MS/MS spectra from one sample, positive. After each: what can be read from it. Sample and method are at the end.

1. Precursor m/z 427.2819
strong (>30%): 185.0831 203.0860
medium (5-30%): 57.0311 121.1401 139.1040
The ion is C25H40NaO4+. Another ion of the same compound would help confirm this. RT = 19.4 min

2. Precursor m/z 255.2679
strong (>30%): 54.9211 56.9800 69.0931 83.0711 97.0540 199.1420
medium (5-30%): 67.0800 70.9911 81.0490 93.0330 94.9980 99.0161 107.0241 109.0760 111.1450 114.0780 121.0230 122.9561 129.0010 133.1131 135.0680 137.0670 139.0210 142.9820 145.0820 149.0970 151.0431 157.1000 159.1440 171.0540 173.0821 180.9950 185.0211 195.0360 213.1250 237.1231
Formula: undetermined. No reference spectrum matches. RT = 19.4 min

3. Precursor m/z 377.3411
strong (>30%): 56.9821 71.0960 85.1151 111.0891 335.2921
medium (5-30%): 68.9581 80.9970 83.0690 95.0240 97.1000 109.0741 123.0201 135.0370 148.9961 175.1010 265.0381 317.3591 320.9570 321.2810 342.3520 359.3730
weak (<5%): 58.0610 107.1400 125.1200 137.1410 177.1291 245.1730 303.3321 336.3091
Mass differences fit C3H6 to 335.2921. Formula: undetermined. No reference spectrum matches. RT = 19.4 min

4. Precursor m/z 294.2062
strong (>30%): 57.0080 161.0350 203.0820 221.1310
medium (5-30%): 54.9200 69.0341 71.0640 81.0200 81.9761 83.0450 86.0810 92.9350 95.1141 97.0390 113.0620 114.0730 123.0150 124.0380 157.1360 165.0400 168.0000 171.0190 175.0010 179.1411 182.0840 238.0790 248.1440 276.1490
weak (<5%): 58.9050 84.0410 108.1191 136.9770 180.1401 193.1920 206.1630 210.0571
Tentative composition C17H28NO3+. Much of the strong signal is not assigned to this ion. RT = 19.4 min

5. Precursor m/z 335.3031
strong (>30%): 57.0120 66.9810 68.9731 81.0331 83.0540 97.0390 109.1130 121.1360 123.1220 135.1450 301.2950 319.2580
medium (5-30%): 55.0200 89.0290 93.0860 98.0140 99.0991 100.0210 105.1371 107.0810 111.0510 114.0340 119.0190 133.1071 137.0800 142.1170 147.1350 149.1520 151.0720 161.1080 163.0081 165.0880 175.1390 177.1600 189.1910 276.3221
Formula: undetermined. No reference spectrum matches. RT = 19.4 min

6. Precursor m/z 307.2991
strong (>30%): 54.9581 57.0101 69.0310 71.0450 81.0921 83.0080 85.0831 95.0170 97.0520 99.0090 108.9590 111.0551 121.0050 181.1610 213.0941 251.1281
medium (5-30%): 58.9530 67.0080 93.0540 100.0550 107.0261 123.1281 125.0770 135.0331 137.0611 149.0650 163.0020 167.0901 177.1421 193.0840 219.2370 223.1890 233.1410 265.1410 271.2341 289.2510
Formula: undetermined. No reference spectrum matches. RT = 19.5 min

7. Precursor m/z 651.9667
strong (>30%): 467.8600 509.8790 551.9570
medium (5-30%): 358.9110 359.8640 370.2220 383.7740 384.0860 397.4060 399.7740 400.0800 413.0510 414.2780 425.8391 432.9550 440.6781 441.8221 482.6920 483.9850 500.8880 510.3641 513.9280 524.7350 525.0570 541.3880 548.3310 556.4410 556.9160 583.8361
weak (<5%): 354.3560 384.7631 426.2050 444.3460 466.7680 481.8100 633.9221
Reads as inorganic or metal-containing ion. Confidence 0.65. RT = 19.5 min

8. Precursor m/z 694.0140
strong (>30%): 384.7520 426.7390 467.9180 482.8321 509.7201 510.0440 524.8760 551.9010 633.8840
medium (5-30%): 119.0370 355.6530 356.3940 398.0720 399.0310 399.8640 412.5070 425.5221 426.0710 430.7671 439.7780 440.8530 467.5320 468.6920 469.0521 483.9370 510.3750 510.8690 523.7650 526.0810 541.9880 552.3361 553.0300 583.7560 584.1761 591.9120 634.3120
Reads as inorganic or metal-containing ion. Confidence 0.65. RT = 19.5 min

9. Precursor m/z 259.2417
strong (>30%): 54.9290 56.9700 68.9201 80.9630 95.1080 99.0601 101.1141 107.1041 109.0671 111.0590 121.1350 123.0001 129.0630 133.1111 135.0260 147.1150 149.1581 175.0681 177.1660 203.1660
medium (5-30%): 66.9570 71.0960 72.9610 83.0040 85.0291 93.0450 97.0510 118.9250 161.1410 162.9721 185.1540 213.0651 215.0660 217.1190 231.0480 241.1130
Formula: undetermined. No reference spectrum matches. RT = 19.5 min

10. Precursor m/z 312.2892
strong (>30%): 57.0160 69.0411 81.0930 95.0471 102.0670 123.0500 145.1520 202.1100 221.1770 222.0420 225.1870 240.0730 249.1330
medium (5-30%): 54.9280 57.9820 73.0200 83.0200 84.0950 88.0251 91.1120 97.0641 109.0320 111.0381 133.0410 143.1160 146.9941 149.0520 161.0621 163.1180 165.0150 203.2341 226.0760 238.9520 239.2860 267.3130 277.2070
Tentative composition C19H38NO2+. A better scan would help confirm this. RT = 19.5 min

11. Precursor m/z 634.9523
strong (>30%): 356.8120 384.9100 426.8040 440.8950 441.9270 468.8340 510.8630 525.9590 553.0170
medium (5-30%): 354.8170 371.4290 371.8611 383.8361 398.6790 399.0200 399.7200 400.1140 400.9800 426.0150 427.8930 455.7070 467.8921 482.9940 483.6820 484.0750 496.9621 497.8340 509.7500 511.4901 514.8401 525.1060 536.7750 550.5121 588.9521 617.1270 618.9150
Reads as inorganic or metal-containing ion. Confidence 0.65. RT = 19.5 min

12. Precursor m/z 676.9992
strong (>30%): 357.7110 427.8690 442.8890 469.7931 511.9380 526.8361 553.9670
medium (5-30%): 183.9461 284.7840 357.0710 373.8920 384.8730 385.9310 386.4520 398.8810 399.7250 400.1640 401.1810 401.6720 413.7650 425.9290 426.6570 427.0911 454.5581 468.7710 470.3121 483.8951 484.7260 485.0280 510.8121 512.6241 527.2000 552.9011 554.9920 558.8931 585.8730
Reads as inorganic or metal-containing ion. Confidence 0.65. RT = 19.5 min

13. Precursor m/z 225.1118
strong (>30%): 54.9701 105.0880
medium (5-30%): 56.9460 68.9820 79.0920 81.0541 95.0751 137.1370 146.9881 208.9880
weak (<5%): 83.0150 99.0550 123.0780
The ion is C12H17O4+. A better scan would help confirm this. RT = 19.5 min

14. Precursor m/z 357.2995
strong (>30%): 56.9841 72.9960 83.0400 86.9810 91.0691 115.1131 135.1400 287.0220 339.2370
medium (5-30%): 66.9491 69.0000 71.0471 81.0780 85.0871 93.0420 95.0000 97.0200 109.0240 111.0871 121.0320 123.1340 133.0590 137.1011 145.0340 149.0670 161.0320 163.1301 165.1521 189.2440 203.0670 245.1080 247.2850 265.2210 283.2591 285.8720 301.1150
Tentative composition C21H41O4+. A better scan would help confirm this. Much of the strong signal is not assigned to this ion. RT = 19.5 min

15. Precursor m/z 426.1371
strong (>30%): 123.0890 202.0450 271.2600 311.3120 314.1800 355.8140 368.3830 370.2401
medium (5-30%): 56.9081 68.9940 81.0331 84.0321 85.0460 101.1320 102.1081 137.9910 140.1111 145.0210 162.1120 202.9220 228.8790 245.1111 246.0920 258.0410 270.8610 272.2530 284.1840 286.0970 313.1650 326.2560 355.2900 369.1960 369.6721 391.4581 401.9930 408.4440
Formula: undetermined. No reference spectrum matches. RT = 19.5 min

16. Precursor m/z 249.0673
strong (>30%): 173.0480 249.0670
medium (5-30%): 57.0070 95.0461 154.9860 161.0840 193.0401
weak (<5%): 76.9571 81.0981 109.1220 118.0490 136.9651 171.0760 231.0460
Formula: undetermined. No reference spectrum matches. RT = 19.6 min

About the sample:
Sample origin: Homo sapiens
Acquired on: Orbitrap Eclipse
Material: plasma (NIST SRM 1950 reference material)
Method: MS/MS in quadrupole linear ion trap
Title: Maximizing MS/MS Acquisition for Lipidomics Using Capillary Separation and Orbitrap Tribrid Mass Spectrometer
Tags: lipidomics, nanoLC, tribrid instrument
Repository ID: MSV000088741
